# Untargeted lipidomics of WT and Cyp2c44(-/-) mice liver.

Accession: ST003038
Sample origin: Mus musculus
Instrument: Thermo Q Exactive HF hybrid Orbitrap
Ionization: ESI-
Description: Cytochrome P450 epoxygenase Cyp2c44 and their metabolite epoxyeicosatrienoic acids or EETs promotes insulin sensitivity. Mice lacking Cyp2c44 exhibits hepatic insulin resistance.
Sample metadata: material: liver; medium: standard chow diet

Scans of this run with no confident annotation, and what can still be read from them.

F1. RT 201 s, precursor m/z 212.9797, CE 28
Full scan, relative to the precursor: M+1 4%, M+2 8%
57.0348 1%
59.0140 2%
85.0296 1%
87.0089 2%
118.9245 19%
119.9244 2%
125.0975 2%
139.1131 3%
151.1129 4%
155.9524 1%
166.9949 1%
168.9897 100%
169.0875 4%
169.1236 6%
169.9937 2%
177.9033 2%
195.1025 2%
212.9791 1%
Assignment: Likely PFBA, O=C(O)C(F)(F)C(F)(F)C(F)(F)F or a close isomer (C4HF7O2, [M-H]-). Class: Alkyl halides. Estimated probability 0.84.
Structure candidates for C4HF7O2 [M-H]-, most likely first: PFBA, O=C(O)C(F)(F)C(F)(F)C(F)(F)F 0.48; not listed 0.52
Annotated peaks: 168.9897 C3F7- loss of CO2; 212.9791 C4F7O2- (precursor)

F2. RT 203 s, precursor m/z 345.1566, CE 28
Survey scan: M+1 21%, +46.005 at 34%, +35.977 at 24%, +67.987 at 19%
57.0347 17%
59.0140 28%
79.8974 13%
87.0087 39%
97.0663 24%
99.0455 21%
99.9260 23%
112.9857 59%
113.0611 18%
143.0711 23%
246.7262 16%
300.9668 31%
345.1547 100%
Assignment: Likely magnesium adduct ion: MgC15H28NO4Cl-. Estimated probability 0.52.

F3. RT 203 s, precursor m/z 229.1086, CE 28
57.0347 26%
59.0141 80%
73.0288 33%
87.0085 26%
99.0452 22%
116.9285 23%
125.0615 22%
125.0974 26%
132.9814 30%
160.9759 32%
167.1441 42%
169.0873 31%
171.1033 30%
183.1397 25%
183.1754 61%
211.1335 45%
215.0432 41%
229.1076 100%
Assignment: Ion formula C11H17O5-; adduct and structure open. The spectrum may be mixed.

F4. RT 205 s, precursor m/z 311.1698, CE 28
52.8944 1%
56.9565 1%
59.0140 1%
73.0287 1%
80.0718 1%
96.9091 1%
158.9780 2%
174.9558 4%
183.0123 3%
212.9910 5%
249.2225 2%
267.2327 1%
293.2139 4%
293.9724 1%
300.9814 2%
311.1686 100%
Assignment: Best ion formula, uncertain: C17H27O3S-. The call may need more than this one scan. The spectrum may be mixed.

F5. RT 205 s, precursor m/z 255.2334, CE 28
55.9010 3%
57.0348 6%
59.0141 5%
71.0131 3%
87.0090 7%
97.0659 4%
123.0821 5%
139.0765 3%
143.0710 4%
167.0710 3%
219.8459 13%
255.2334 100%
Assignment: Ion formula C16H31O2-; adduct and structure open. The spectrum may be mixed.

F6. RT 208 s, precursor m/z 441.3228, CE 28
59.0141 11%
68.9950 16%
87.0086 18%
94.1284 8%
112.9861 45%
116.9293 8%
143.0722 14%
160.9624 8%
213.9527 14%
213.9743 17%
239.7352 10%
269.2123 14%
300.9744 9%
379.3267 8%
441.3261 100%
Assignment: Low-mass fragments fit 143.0722 C7H11O3-, 87.0086 C3H3O3-, 59.0141 C2H3O2-. The spectrum may be mixed.

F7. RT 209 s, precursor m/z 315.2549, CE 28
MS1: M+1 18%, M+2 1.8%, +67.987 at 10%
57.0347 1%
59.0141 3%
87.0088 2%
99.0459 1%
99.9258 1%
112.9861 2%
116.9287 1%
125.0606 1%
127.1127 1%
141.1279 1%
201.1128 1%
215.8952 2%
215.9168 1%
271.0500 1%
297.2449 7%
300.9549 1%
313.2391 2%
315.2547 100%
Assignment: Tentatively 9,10-Dihydroxystearic acid, CCCCCCCCC(O)C(O)CCCCCCCC(=O)O or a related isomer (C18H36O4, [M-H]-). Class: Fatty Acyls. Estimated probability 0.50.
Structure candidates for C18H36O4 [M-H]-, most likely first: 9,10-Dihydroxystearic acid, CCCCCCCCC(O)C(O)CCCCCCCC(=O)O 0.17; 9,18-dihydroxyoctadecanoic acid, O=C(O)CCCCCCCC(O)CCCCCCCCCO 0.03; not listed 0.80
Annotated peaks: 57.0347 C3H5O-; 59.0141 C2H3O2-; 87.0088 C3H3O3-; 99.0459 C5H7O2-; 125.0606 C7H9O2- loss of C11H26O2; 127.1127 C8H15O- loss of C10H20O3; 141.1279 C9H17O- loss of C9H18O3; 201.1128 C10H17O4- loss of C8H18; 297.2449 C18H33O3- loss of H2O; 315.2547 C18H35O4- (precursor)

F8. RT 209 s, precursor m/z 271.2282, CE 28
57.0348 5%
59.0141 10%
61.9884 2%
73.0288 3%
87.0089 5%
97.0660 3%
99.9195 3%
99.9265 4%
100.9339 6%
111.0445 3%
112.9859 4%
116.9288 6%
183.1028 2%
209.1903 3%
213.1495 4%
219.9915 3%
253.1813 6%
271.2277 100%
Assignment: Best ion formula, uncertain: C16H31O3-. The spectrum may be mixed.

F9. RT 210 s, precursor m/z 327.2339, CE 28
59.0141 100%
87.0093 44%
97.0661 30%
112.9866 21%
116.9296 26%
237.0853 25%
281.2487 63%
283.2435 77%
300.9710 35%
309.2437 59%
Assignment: Best ion formula, uncertain: C22H31O2-. The spectrum may be mixed.

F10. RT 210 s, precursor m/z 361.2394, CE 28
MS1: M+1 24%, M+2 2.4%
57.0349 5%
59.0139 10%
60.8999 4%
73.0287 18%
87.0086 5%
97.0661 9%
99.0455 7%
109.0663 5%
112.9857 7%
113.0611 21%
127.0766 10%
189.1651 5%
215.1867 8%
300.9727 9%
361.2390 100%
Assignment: C22H33O4-; most likely C22H34O4 as [M-H]-. No structure assigned. Class: Fatty Acyls. Estimated probability 0.97.
Annotated peaks: 57.0349 C3H5O-; 59.0139 C2H3O2-; 73.0287 C3H5O2-; 87.0086 C3H3O3-; 97.0661 C6H9O-; 99.0455 C5H7O2-; 109.0663 C7H9O-; 113.0611 C6H9O2-; 127.0766 C7H11O2-; 189.1651 C14H21- loss of C8H12O4; 361.2390 C22H33O4- (precursor)

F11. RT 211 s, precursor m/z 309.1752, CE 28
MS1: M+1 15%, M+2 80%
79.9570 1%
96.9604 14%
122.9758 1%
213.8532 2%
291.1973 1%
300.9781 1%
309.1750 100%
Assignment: C14H29O5S-; most likely C14H30O5S as [M-H]-. No structure assigned. Estimated probability 0.75.
Annotated peaks: 96.9604 HO4S-; 122.9758 C2H3O4S- loss of C12H26O; 309.1750 C14H29O5S- (precursor)

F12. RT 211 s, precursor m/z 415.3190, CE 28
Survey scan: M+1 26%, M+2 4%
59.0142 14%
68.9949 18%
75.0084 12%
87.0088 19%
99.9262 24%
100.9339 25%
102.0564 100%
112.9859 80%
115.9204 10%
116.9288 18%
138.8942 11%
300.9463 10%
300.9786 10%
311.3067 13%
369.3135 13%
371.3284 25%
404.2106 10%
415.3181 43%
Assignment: Mass differences fit CO2 to 371.3284, CH2O2 to 369.3135. Low-mass fragments fit 102.0564 C4H8NO2-, 87.0088 C3H3O3-, 75.0084 C2H3O3-, 59.0142 C2H3O2-.

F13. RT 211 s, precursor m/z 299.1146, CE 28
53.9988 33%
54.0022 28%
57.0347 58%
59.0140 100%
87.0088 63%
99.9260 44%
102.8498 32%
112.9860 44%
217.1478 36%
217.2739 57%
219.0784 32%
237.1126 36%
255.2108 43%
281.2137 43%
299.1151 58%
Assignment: Best ion formula, uncertain: C14H19O7-. Another ion of the same compound would help confirm this. The spectrum may be mixed.

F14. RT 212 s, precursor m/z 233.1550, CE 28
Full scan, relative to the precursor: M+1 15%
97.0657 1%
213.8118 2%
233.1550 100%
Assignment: Best ion formula, uncertain: C15H21O2-. A better scan would help confirm this.

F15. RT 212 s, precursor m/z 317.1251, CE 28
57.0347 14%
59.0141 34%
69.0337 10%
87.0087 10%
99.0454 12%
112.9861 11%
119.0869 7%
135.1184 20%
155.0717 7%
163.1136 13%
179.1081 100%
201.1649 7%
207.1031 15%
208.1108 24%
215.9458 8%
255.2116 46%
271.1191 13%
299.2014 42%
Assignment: Best ion formula, uncertain: C14H21O8-. Another ion of the same compound would help confirm this. Estimated probability 0.84. The spectrum may be mixed.
Annotated peaks: 57.0347 C3H5O-; 59.0141 C2H3O2-; 87.0087 C3H3O3-; 99.0454 C5H7O2-; 119.0869 C9H11- loss of C5H10O8; 135.1184 C10H15- loss of C4H6O8; 155.0717 C8H11O3- loss of C6H10O5; 163.1136 C11H15O- loss of C3H6O7; 179.1081 C11H15O2- loss of C3H6O6; 207.1031 C12H15O3- loss of C2H6O5; 208.1108 C12H16O3-•; 271.1191 C13H19O6- loss of CH2O2

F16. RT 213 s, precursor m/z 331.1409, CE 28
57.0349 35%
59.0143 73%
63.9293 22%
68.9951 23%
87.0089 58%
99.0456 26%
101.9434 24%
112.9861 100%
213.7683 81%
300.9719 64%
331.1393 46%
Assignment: Low-mass fragments fit 99.0456 C5H7O2-, 87.0089 C3H3O3-, 59.0143 C2H3O2-, 57.0349 C3H5O-. The spectrum may be mixed.

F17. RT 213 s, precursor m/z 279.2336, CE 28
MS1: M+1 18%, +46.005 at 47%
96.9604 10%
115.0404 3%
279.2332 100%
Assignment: Ion formula C18H31O2-; adduct and structure open. A better scan would help confirm this.

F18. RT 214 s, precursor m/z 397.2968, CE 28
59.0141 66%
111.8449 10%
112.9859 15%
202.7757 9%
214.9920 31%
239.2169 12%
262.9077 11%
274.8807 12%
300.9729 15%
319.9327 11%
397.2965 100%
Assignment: Best ion formula, uncertain: C23H41O5-. The spectrum may be mixed.

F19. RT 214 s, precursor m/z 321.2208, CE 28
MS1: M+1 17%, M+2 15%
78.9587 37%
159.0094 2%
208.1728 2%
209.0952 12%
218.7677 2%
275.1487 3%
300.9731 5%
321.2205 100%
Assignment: C16H34O4P-; most likely C16H35O4P as [M-H]-. No structure assigned. Class: Organic phosphoric acids and derivatives. Estimated probability 0.85.
Structure candidates for C16H35O4P [M-H]-, most likely first: Bis(2-ethylhexyl) phosphate, CCCCC(CC)COP(=O)(O)OCC(CC)CCCC 0.16; hexadecyl dihydrogen phosphate, CCCCCCCCCCCCCCCCOP(=O)(O)O 0.06; dioctyl hydrogen phosphate, CCCCCCCCOP(=O)(O)OCCCCCCCC 0.05; not listed 0.73
Annotated peaks: 78.9587 O3P-; 209.0952 C8H18O4P- loss of C8H16; 321.2205 C16H34O4P- (precursor)

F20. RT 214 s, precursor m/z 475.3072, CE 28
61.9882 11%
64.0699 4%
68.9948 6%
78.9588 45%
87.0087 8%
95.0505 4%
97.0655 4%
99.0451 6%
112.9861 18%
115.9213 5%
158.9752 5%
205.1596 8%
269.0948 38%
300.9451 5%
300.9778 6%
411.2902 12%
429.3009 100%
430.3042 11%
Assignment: Best ion formula, uncertain: C28H43O6-. The spectrum may be mixed.

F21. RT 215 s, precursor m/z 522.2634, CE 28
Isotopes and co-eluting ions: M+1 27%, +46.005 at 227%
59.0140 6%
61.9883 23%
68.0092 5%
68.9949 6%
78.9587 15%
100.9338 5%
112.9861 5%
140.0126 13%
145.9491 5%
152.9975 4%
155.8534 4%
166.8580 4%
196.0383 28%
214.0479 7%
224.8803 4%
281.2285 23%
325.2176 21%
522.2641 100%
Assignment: Best ion formula, uncertain: C27H41NO7P-. Class: Glycerophospholipids. Estimated probability 0.83.
Annotated peaks: 59.0140 C2H3O2-; 78.9587 O3P-; 140.0126 C2H7NO4P-; 196.0383 C5H11NO5P-; 281.2285 C21H29-; 325.2176 C22H29O2- loss of C5H12NO5P; 522.2641 C27H41NO7P- (precursor)

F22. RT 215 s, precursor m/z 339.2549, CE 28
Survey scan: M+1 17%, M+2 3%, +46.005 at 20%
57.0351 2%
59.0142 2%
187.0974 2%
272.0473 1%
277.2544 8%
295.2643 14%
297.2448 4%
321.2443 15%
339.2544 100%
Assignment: A weak lead: FA 20:2;O2, C20H36O4, [M-H]-. Estimated probability 0.50.
Annotated peaks: 57.0351 C3H5O-; 59.0142 C2H3O2-; 187.0974 C9H15O4- loss of C11H20; 277.2544 C19H33O- loss of CH2O3; 295.2643 C19H35O2- loss of CO2; 297.2448 C18H33O3- loss of C2H2O; 321.2443 C20H33O3- loss of H2O; 339.2544 C20H35O4- (precursor)

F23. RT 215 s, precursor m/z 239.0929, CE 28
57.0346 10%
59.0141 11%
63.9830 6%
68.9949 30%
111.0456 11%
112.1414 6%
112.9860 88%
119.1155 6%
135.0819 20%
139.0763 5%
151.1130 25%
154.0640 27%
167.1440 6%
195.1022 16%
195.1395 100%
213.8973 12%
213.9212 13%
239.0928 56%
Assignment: C12H15O5-; most likely C12H16O5 as [M-H]-. No structure assigned. Much of the strong signal is not assigned to this ion. The spectrum may be mixed.

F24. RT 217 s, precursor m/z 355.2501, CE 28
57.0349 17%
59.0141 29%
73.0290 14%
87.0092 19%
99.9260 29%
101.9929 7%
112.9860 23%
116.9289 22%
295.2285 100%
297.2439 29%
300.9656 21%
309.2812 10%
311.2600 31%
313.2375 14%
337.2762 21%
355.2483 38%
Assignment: Ion formula C20H35O5-; adduct and structure open. A better scan would help confirm this. Estimated probability 0.92. The spectrum may be mixed.
Annotated peaks: 57.0349 C3H5O-; 59.0141 C2H3O2-; 73.0290 C3H5O2-; 87.0092 C3H3O3-; 295.2285 C18H31O3- loss of C2H4O2; 297.2439 C18H33O3- loss of C2H2O2; 311.2600 C19H35O3- loss of CO2; 355.2483 C20H35O5- (precursor)

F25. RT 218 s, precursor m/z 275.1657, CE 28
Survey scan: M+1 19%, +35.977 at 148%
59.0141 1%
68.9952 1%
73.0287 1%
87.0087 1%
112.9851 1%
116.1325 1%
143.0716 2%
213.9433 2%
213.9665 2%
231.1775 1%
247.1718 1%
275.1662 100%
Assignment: Best ion formula, uncertain: C17H23O3-.
